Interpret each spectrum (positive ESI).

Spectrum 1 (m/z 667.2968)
strong (>30%): 70.065 [C4H8N+] 86.096 [C5H12N+] 217.118 [C9H17N2O4+]
medium (5-30%): 72.081 [C4H10N+] 120.081 [C8H10N+] 279.112 [C17H15N2O2+] 309.124 [C18H17N2O3+] 337.118 [C19H17N2O4+] 494.194 635.271 [C33H39N4O9+ (CH4O lost)]
-> Ion formula probably C34H43N4O10+. (p = 0.69). Retention 257 s.

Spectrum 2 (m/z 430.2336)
strong (>30%): 255.113 [C15H15N2O2+] 273.123 [C15H17N2O3+]
medium (5-30%): 86.096 [C5H12N+] 213.102 [C13H13N2O+] 227.118 [C14H15N2O+] 430.234 [C23H32N3O5+ precursor]
weak (<5%): 55.054 [C4H7+] 83.085 [C6H11+]
-> Ion formula probably C23H32N3O5+. A better scan would help confirm this. (p = 0.82). Retention 258 s.

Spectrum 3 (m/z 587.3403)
strong (>30%): 86.096 [C5H12N+] 357.176 [C15H25N4O6+]
medium (5-30%): 70.065 [C4H8N+] 72.081 [C4H10N+] 141.102 [C7H13N2O+] 173.056 [C6H9N2O4+] 200.139 [C9H18N3O2+] 228.134 [C10H18N3O3+] 244.093 [C9H14N3O5+] 470.260 [C21H36N5O7+]
-> Ion formula probably C26H47N6O9+. (p = 0.69). Retention 258 s.

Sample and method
Organism: Mus musculus
MS platform: Q Exactive
Study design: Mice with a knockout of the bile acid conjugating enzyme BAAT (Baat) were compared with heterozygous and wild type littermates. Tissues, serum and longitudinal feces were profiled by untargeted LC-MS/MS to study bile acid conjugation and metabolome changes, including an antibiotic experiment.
Material: feces
Extract: 70% methanol
Genotype: heterozygous Baat knockout
Project: BAAT knockout mouse metabolome
